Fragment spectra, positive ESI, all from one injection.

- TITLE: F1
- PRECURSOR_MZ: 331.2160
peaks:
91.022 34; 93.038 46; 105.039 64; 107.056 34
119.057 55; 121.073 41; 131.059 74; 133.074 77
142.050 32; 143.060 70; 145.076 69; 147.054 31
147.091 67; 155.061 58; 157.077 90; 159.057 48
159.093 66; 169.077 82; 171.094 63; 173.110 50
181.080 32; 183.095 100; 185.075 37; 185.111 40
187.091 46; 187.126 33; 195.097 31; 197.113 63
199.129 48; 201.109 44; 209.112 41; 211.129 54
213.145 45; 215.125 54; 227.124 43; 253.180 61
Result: By mass alone: 147.091 C9H11N2+, 145.076 C9H9N2+, 143.060 C9H7N2+. No confident formula. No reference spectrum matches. RT = 4.4 min

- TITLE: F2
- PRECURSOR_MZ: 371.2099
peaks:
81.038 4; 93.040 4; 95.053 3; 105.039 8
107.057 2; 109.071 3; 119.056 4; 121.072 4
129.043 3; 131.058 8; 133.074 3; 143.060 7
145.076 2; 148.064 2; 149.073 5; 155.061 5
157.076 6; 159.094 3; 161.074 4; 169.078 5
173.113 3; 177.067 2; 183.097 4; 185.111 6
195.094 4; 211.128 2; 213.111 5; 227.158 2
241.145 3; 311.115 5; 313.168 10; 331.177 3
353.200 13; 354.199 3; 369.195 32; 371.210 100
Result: Candidate ion formulas, none certain: C18H32N2O4P+, score 0.73. The first would be C18H31N2O4P as [M+H]+. If C18H32N2O4P+: fragment formulas: 353.200 C18H30N2O3P+, 331.177 C15H28N2O4P+, 313.168 C15H26N2O3P+, 157.076 C10H9N2+, 145.076 C9H9N2+, 143.060 C9H7N2+. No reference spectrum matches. RT = 4.3 min

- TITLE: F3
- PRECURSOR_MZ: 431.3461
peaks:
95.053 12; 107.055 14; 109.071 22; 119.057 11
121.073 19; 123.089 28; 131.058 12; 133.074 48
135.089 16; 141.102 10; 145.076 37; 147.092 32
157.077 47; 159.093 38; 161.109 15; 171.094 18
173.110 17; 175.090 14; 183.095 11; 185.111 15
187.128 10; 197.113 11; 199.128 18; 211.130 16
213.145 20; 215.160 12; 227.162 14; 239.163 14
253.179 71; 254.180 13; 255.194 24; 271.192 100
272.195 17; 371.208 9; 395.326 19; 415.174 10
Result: By mass alone: 157.077 C10H9N2+, 145.076 C9H9N2+, 141.102 C7H13N2O+. No confident formula. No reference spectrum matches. RT = 4.3 min

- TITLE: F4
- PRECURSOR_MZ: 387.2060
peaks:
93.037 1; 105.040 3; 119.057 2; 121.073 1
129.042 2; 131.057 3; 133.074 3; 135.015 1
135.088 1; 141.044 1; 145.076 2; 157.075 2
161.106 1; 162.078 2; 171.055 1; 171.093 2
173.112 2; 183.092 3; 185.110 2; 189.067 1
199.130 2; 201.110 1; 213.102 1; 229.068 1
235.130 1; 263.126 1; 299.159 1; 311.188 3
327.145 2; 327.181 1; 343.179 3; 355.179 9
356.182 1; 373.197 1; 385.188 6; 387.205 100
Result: Losses from the precursor: CH4O to 355.179. By mass alone: 162.078 C7H8N5+, 145.076 C9H9N2+. No confident formula. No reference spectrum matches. RT = 4.3 min

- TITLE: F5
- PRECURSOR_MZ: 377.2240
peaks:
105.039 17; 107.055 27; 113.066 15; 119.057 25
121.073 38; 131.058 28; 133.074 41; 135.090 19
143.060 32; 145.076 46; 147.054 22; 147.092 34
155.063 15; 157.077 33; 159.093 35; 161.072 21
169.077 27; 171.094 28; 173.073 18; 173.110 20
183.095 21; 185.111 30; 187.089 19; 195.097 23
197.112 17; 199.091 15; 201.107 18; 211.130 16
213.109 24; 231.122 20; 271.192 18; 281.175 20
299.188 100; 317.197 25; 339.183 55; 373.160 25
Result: By mass alone: 147.092 C9H11N2+, 145.076 C9H9N2+, 143.060 C9H7N2+. No confident formula. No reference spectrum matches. RT = 4.5 min

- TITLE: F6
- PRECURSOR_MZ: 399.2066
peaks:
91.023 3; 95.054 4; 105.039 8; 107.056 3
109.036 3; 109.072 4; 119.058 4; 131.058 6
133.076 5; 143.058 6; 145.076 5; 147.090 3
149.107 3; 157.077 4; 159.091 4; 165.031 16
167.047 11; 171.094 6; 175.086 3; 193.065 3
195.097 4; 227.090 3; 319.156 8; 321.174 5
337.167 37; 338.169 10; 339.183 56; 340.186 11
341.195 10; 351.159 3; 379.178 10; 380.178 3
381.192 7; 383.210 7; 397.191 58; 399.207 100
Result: By mass alone: 149.107 C9H13N2+, 145.076 C9H9N2+, 133.076 C8H9N2+. No confident formula. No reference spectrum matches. RT = 4.2 min

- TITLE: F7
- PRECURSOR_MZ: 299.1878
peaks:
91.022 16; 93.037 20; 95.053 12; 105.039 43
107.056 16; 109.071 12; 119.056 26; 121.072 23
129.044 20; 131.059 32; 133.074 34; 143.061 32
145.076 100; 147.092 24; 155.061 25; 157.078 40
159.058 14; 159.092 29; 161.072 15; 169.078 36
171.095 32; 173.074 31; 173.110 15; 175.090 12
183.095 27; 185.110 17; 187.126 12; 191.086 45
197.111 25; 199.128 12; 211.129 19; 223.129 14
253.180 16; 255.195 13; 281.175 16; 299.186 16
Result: By mass alone: 155.061 C10H7N2+, 147.092 C9H11N2+, 145.076 C9H9N2+, 143.061 C9H7N2+. No confident formula. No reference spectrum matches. RT = 4.6 min

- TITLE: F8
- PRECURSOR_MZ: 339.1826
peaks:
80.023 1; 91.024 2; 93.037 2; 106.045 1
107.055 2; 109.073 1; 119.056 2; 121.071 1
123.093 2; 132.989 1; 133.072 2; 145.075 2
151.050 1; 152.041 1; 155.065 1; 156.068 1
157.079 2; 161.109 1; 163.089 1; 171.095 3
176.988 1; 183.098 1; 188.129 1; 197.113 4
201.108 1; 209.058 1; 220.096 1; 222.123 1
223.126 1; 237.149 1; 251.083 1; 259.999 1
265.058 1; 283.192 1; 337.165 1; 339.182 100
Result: Best ion formula, uncertain: C19H23N4O2+. This scan alone may not settle the call. RT = 4.1 min

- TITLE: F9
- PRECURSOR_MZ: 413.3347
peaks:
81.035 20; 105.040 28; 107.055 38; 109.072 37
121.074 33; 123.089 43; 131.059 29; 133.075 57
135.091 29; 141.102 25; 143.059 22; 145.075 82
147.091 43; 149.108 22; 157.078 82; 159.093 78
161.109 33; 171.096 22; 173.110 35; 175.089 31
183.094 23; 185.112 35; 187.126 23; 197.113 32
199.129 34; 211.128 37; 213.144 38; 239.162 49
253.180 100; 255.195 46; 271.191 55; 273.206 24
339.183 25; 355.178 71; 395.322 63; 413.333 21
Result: By mass alone: 147.091 C9H11N2+, 141.102 C7H13N2O+. No confident formula. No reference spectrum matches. RT = 4.3 min

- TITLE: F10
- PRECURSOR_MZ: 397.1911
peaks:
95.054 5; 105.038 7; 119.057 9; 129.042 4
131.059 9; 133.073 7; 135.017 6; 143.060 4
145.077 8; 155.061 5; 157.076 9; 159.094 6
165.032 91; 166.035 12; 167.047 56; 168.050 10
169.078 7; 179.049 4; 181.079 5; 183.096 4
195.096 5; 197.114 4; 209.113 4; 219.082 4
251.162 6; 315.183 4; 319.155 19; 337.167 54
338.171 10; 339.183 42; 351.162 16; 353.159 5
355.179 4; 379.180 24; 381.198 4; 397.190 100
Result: Losses from the precursor: H2O to 379.180. By mass alone: 157.076 C10H9N2+. No confident formula. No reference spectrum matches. RT = 4.2 min

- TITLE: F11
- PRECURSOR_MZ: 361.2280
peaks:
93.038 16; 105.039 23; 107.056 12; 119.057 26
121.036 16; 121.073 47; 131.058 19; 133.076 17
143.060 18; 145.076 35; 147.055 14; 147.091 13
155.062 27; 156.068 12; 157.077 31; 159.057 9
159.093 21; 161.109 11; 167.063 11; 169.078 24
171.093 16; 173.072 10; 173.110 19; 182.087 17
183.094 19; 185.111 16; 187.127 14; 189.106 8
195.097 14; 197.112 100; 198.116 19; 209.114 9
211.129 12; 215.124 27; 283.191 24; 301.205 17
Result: By mass alone: 147.091 C9H11N2+, 145.076 C9H9N2+, 133.076 C8H9N2+. No confident formula. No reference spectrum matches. RT = 4.3 min

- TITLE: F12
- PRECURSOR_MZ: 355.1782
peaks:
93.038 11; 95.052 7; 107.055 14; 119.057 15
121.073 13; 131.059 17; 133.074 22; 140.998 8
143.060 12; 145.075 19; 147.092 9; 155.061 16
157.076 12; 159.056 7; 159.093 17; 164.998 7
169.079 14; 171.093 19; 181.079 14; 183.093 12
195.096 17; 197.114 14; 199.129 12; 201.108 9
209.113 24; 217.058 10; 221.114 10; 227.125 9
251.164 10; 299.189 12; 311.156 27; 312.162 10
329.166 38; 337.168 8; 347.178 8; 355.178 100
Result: Losses from the precursor: H2O to 337.168. By mass alone: 157.076 C10H9N2+, 155.061 C10H7N2+, 147.092 C9H11N2+, 145.075 C9H9N2+, 143.060 C9H7N2+. No confident formula. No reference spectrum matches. RT = 4.1 min

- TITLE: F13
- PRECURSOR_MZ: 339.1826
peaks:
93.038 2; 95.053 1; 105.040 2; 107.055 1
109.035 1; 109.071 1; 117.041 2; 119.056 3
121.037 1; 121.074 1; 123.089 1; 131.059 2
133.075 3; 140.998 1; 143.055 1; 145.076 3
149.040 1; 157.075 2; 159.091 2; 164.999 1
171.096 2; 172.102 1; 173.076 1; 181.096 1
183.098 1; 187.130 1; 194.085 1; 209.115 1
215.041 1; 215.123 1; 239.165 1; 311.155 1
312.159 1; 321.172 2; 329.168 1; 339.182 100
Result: Best ion formula, uncertain: C19H23N4O2+. This scan alone may not settle the call. RT = 4.5 min

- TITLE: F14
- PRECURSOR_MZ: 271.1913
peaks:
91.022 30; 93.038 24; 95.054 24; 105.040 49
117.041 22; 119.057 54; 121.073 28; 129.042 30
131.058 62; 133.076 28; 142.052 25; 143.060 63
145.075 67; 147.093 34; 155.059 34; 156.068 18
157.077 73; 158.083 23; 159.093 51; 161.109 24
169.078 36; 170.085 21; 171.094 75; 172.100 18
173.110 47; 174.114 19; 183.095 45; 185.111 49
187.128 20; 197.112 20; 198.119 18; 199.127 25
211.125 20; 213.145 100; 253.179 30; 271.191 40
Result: By mass alone: 145.075 C9H9N2+, 133.076 C8H9N2+. No confident formula. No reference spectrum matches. RT = 4.5 min

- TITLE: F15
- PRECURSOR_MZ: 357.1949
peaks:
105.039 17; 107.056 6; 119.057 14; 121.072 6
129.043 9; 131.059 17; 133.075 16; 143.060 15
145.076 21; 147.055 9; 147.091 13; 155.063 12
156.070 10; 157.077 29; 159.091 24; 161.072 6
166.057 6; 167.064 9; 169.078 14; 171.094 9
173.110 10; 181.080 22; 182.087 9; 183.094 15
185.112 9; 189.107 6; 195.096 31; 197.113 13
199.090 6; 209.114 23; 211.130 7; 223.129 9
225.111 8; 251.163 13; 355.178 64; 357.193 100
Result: By mass alone: 145.076 C9H9N2+, 143.060 C9H7N2+. No confident formula. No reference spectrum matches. RT = 4.3 min

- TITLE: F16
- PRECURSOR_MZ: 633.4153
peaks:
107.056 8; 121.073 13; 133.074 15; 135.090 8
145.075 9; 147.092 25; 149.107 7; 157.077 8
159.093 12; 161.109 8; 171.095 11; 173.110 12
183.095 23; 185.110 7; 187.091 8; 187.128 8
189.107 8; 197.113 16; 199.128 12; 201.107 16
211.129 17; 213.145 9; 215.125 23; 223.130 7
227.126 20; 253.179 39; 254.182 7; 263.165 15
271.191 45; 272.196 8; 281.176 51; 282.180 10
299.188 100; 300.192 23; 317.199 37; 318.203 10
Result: Best ion formula, uncertain: C40H57O6+. Another ion of the same compound would help confirm this. RT = 4.5 min

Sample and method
Species: Sarcophyton glaucum
MS platform: maXis
Sample metadata: latitude and longitude as deposited: 7.54 N, 134.47 E; genotype: clade F; extract: dichloromethane-methanol (1:1); method: C18 reverse phase, ESI positive, maXis; material: soft coral tissue, dried
Title: Sarcophyton coral samples from Palau
MassIVE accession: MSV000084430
